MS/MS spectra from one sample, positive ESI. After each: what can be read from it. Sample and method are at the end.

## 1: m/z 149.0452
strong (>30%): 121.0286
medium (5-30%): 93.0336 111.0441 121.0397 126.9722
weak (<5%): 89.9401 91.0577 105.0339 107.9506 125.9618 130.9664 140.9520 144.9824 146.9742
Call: Fragments with one fitting formula: 111.0441 C6H7O2+, 93.0336 C6H5O+. No formula scored well. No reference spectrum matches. Retention time: 6.3 min.

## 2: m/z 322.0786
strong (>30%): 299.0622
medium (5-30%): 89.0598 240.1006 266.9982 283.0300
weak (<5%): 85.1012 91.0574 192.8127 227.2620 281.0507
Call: Likely siloxane background ion. Confidence 0.95. Retention time: 6.3 min.

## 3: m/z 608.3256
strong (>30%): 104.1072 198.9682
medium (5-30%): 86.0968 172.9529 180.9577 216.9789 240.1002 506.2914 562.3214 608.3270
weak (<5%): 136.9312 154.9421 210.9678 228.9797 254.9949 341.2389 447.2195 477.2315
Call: Fragments with one fitting formula: 104.1072 C5H14NO+, 86.0968 C5H12N+. No formula scored well. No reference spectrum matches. Retention time: 6.4 min.

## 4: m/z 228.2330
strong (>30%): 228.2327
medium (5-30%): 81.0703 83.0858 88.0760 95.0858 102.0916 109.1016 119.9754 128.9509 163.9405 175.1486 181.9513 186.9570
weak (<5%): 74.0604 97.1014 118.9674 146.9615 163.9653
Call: Tentative composition C14H30NO+. Retention time: 6.5 min.

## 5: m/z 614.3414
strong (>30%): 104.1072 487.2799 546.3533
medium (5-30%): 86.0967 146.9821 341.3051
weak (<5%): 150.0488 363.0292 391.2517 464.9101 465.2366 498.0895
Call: Fragments with one fitting formula: 104.1072 C5H14NO+, 86.0967 C5H12N+. No formula scored well. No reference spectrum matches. Retention time: 6.6 min.

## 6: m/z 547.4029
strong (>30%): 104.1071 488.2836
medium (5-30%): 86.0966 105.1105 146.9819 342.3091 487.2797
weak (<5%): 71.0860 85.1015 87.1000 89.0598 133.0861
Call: Fragments with one fitting formula: 104.1071 C5H14NO+, 86.0966 C5H12N+. No formula scored well. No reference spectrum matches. Retention time: 6.7 min.

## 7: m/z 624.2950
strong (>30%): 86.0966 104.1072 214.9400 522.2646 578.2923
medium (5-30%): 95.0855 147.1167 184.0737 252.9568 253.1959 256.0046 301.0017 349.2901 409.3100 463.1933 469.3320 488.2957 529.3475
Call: Fragments with one fitting formula: 147.1167 C11H15+, 104.1072 C5H14NO+, 95.0855 C7H11+, 86.0966 C5H12N+. No formula scored well. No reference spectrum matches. Retention time: 6.7 min.

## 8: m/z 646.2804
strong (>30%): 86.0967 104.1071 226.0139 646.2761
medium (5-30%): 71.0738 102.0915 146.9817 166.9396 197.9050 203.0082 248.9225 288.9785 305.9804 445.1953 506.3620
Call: Fragments with one fitting formula: 104.1071 C5H14NO+, 102.0915 C5H12NO+, 86.0967 C5H12N+. No formula scored well. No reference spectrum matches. Retention time: 6.7 min.

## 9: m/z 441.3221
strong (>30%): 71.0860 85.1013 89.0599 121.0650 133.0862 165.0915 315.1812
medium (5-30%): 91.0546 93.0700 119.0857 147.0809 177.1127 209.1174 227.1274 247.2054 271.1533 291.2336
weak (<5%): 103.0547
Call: Tentatively CCCCCCCCCc1ccc(OCCOCCOCCOCCOCCO)cc1 or a related isomer (C25H44O6, [M+H]+). Likely class: Benzene and substituted derivatives. Confidence 0.51. Retention time: 6.7 min.
Peak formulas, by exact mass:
  m/z 315.1812 C16H27O6+ loss of C9H18
  m/z 247.2054 C17H27O+ loss of C8H18O5
  m/z 227.1274 C12H19O4+
  m/z 209.1174 C12H17O3+
  m/z 165.0915 C10H13O2+
  m/z 147.0809 C10H11O+
  m/z 121.0650 C8H9O+
  m/z 119.0857 C9H11+
  m/z 103.0547 C8H7+
  m/z 93.0700 C7H9+
  m/z 91.0546 C7H7+
  m/z 85.1013 C6H13+
  m/z 71.0860 C5H11+
Ranked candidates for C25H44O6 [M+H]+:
  CCCCCCC(C)(C)c1ccc(OCCOCCOCCOCCOCCO)cc1, p=23%
  CCCCCCCCCc1ccc(OCCOCCOCCOCCOCCO)cc1, p=22%
  none of these, p=55%

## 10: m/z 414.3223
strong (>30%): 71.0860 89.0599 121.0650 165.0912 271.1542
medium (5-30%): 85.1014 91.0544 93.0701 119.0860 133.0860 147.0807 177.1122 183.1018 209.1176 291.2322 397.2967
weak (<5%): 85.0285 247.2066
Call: Likely formula C23H40O5 ([M+NH4]+, ion C23H44NO5+). Confidence 0.99. Retention time: 6.8 min.
Peak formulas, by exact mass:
  m/z 397.2967 C23H41O5+ loss of NH3
  m/z 271.1542 C14H23O5+ loss of C9H21N
  m/z 209.1176 C12H17O3+
  m/z 183.1018 C10H15O3+
  m/z 165.0912 C10H13O2+
  m/z 147.0807 C10H11O+
  m/z 121.0650 C8H9O+
  m/z 119.0860 C9H11+
  m/z 93.0701 C7H9+
  m/z 91.0544 C7H7+
  m/z 85.1014 C6H13+
  m/z 85.0285 C4H5O2+
  m/z 71.0860 C5H11+
Ranked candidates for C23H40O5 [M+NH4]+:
  CCCCCCC(C)(C)c1ccc(OCCOCCOCCOCCO)cc1, p=30%
  none of these, p=70%

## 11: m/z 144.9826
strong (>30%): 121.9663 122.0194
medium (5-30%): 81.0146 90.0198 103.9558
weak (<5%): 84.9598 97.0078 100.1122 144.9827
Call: Likely inorganic or metal-containing ion. Confidence 0.80. Retention time: 6.9 min.

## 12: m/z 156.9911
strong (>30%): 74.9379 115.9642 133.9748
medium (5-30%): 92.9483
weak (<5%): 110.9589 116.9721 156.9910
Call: Likely inorganic or metal-containing ion. Confidence 0.80. Retention time: 7.1 min.

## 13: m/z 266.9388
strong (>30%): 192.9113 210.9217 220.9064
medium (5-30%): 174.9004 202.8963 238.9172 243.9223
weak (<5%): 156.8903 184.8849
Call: Likely inorganic or metal-containing ion. Confidence 0.80. Retention time: 7.2 min.

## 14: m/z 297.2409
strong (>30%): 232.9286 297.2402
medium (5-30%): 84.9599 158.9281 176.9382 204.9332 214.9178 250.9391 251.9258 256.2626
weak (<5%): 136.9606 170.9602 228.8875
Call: Likely inorganic or metal-containing ion. Confidence 0.80. Retention time: 7.2 min.

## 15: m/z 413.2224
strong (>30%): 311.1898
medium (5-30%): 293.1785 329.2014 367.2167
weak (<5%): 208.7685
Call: Losses from the precursor: CH2O2 to 367.2167. Ranked ion formulas (unconfirmed): C19H33N4O4S+ 0.56. The first would be C19H32N4O4S as [M+H]+. Assuming C19H33N4O4S+: main product ions: 367.2167 C18H31N4O2S+, 329.2014 C15H29N4O2S+, 311.1898 C15H27N4OS+, 293.1785 C14H29O4S+. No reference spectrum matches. Retention time: 7.3 min.

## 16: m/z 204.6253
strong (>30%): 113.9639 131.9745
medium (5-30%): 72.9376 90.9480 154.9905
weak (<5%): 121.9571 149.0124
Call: Likely inorganic or metal-containing ion. Confidence 0.80. Retention time: 7.3 min.

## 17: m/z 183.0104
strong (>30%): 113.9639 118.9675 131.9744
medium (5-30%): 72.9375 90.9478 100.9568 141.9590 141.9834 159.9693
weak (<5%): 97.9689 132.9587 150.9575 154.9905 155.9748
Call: Likely inorganic or metal-containing ion. Confidence 0.80. Retention time: 7.3 min.

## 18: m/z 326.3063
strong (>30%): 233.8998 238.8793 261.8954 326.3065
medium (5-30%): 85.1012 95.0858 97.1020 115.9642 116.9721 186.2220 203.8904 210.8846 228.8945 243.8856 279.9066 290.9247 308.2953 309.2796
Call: Composition C20H40NO2+; not identified further. Much of the strong signal is not assigned to this ion. Retention time: 7.8 min.

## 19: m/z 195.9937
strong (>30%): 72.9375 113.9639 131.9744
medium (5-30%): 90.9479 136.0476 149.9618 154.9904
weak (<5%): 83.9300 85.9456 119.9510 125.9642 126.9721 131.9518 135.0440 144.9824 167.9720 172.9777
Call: Likely inorganic or metal-containing ion. Confidence 0.80. Retention time: 8.1 min.

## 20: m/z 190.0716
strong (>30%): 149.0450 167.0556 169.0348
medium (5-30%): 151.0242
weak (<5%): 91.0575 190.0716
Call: Likely siloxane background ion. Confidence 0.95. Retention time: 8.1 min.

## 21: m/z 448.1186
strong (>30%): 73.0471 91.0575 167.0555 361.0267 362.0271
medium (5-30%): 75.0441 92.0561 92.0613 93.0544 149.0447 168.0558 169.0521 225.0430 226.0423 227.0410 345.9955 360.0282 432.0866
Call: Likely metal adduct ion. Confidence 0.54. Retention time: 8.1 min.

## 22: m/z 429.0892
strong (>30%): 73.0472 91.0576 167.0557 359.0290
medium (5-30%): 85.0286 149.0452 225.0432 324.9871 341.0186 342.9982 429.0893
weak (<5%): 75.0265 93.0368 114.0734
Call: Likely siloxane background ion. Confidence 0.95. Retention time: 8.1 min.

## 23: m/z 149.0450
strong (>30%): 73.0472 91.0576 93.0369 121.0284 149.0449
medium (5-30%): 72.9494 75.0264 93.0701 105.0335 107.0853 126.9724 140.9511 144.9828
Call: No formula scored well. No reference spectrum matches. Retention time: 8.1 min.

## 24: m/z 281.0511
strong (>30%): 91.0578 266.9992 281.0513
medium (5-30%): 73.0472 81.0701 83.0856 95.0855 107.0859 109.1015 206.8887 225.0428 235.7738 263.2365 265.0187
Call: Likely siloxane background ion. Confidence 0.95. Retention time: 8.1 min.

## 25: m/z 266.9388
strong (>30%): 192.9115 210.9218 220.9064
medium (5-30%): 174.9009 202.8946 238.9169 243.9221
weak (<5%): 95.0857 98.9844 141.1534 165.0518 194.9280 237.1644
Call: Likely inorganic or metal-containing ion. Confidence 0.80. Retention time: 8.2 min.

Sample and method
Listed for the study as a whole: Homo sapiens, Solanum lycopersicum
Acquired on: Q Exactive
Preparation in this study: Extraction in 70/30 MeOH/water, Oasis HLB SPE, resuspended with amitriptyline internal standard. UHPLC Kinetex C18 or C18 polar column, water/acetonitrile with formic acid, Q Exactive positive mode, data-dependent MS2.
Group: mixture percent fecal 1_fecal 2_tomato_serum: 0_0_0_100
Method: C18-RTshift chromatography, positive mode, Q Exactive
Extract: 70/30 methanol/water, SPE
Material: human serum (NIST SRM 1950)
Title: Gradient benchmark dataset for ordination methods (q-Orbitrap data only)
